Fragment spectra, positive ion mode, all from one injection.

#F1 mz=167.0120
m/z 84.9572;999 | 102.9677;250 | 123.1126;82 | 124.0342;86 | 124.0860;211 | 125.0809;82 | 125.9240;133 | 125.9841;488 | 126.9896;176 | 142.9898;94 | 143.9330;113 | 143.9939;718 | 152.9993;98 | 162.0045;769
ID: Reads as calcium adduct ion (CaC5H7N2O2+). This scan alone may not settle the call. Observed at 8.8 min.

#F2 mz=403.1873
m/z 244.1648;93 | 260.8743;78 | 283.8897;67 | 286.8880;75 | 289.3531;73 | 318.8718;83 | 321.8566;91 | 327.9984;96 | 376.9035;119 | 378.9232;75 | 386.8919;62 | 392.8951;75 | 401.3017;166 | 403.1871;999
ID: Best ion formula, uncertain: C24H28NaO4+. Another ion of the same compound would help confirm this. Observed at 8.9 min.

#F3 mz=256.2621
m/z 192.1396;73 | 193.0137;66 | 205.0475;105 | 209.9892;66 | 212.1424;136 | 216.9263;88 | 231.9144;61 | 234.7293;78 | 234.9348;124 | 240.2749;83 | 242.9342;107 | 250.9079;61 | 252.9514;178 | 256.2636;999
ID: Best ion formula, uncertain: C16H34NO+. This scan alone may not settle the call. Observed at 9.1 min.

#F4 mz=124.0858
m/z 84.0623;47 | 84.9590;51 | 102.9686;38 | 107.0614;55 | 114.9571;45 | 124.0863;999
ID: Best ion formula, uncertain: C6H10N3+. This scan alone may not settle the call. Observed at 9.2 min.

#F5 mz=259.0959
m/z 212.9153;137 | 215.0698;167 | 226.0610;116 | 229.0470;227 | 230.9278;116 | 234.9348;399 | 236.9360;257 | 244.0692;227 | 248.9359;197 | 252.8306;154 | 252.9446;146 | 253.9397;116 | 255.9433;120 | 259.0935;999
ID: Best ion formula, uncertain: C15H15O4+. Much of the strong signal is not assigned to this ion. Observed at 9.2 min.

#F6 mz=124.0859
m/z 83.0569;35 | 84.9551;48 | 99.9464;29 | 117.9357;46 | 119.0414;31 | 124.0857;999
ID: Best ion formula, uncertain: C6H10N3+. This scan alone may not settle the call. Observed at 9.2 min.

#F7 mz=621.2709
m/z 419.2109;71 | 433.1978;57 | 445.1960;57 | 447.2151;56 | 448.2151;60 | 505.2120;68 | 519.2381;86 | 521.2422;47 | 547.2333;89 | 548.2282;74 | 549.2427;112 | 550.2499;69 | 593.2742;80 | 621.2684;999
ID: Precursor loses CO to 593.2742. Observed at 9.3 min.

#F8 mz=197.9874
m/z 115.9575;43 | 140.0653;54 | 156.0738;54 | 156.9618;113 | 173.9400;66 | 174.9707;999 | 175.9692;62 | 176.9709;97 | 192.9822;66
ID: Reads as inorganic or metal-containing ion. Observed at 9.5 min.

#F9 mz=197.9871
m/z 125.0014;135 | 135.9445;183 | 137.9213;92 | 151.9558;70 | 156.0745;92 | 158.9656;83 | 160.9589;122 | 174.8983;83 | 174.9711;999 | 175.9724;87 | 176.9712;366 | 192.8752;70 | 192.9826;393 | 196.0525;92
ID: Reads as inorganic or metal-containing ion. This scan alone may not settle the call. Observed at 9.7 min.

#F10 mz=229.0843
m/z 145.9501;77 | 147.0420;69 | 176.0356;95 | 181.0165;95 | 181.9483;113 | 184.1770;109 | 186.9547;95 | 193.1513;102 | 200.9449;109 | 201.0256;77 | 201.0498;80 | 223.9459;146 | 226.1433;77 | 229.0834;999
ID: The ion is C14H13O3+. This scan alone may not settle the call. Observed at 9.7 min.

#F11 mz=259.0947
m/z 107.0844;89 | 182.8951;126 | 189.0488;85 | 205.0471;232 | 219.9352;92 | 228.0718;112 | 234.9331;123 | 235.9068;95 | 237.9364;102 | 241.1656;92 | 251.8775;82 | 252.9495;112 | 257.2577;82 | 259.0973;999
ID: The ion is C15H15O4+. This scan alone may not settle the call. Observed at 9.7 min.

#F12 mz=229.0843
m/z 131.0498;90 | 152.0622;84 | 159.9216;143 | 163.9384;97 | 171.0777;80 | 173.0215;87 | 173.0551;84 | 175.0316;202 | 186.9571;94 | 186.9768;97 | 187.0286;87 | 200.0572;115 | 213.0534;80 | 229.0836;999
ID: The ion is C14H13O3+. This scan alone may not settle the call. Observed at 9.8 min.

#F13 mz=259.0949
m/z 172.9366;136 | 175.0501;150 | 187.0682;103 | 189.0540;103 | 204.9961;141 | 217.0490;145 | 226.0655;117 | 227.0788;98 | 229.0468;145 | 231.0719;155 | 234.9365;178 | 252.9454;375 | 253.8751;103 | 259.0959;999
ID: The ion is C15H15O4+. This scan alone may not settle the call. Much of the strong signal is not assigned to this ion. Observed at 9.8 min.

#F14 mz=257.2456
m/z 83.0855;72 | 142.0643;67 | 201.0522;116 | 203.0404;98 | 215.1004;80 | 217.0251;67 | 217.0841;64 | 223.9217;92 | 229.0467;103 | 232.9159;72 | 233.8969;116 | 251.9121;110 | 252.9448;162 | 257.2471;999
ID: Best ion formula, uncertain: C16H33O2+. This scan alone may not settle the call. Observed at 10.1 min.

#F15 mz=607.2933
m/z 431.1836;17 | 434.1976;19 (C26H28NO5+) | 435.2393;25 | 447.2123;62 | 460.2200;37 (C27H30N3O4+) | 461.2297;54 | 463.2497;18 | 474.2310;21 | 507.2767;32 (C32H35N4O2+) | 533.2616;66 | 534.2617;51 (C35H36NO4+) | 535.2745;130 | 536.2700;21 | 607.2901;999 (C36H39N4O5+ precursor)
ID: Likely formula C36H38N4O5 ([M+H]+, ion C36H39N4O5+). This scan alone may not settle the call. Observed at 10.2 min.

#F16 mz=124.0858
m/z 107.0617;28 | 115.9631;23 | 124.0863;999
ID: Best ion formula, uncertain: C6H10N3+. This scan alone may not settle the call. Observed at 10.3 min.

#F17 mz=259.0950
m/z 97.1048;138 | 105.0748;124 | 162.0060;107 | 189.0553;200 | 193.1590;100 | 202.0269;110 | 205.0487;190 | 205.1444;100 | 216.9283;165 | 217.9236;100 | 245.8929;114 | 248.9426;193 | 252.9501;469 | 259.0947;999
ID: The ion is C15H15O4+. This scan alone may not settle the call. Observed at 10.3 min.

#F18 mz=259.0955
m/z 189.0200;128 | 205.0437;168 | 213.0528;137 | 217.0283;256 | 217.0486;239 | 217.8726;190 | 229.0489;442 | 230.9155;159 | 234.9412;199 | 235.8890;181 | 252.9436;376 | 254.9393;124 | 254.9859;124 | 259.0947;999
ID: Best ion formula, uncertain: C15H15O4+. Much of the strong signal is not assigned to this ion. Observed at 10.3 min.

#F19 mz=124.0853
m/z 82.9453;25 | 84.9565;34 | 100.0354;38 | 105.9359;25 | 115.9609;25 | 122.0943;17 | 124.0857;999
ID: Reads as inorganic or metal-containing ion. This scan alone may not settle the call. Observed at 10.3 min.

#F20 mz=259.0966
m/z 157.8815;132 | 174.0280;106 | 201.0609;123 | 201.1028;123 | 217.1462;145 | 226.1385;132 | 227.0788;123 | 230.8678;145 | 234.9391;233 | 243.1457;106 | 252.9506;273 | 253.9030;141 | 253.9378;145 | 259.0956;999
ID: The ion is C15H15O4+. This scan alone may not settle the call. Much of the strong signal is not assigned to this ion. Observed at 10.4 min.

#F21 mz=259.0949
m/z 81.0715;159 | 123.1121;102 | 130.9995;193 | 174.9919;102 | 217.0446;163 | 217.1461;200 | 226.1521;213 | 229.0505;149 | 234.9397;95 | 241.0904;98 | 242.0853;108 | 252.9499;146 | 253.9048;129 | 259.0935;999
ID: The ion is C15H15O4+. This scan alone may not settle the call. Much of the strong signal is not assigned to this ion. Observed at 10.4 min.

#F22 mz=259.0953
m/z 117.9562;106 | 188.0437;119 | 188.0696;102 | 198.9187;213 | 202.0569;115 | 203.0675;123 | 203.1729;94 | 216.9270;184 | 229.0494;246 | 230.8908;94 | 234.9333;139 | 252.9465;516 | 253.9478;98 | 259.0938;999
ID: Best ion formula, uncertain: C15H15O4+. This scan alone may not settle the call. Much of the strong signal is not assigned to this ion. Observed at 10.5 min.

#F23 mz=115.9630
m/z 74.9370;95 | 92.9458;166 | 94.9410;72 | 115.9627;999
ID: Reads as inorganic or metal-containing ion. Observed at 10.8 min.

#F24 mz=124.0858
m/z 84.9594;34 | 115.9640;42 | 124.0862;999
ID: Best ion formula, uncertain: C6H10N3+. This scan alone may not settle the call. Observed at 10.8 min.

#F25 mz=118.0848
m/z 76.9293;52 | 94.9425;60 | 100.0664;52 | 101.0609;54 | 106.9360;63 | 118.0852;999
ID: Reads as inorganic or metal-containing ion. This scan alone may not settle the call. Observed at 10.8 min.

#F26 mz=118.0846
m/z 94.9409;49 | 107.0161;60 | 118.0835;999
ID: Reads as inorganic or metal-containing ion. This scan alone may not settle the call. Observed at 10.9 min.

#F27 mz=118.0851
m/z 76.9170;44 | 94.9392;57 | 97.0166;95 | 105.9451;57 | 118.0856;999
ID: The ion is C5H12NO2+. This scan alone may not settle the call. Observed at 10.9 min.

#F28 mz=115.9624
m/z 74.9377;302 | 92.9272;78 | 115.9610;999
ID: Reads as inorganic or metal-containing ion. This scan alone may not settle the call. Observed at 10.9 min.

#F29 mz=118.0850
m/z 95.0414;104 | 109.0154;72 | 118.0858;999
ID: The ion is C5H12NO2+. This scan alone may not settle the call. Observed at 11.0 min.

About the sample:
Species: Citrus sinensis
MS platform: maXis 4G
Preparation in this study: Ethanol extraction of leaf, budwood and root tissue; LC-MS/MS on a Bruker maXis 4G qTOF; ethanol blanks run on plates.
Strain: Temple scion
Disease rating: 3
Genotype: rootstock Cleopatra Mandarin
Material: Leaf
Extract: ethanol
Setting: orchard grove
Project: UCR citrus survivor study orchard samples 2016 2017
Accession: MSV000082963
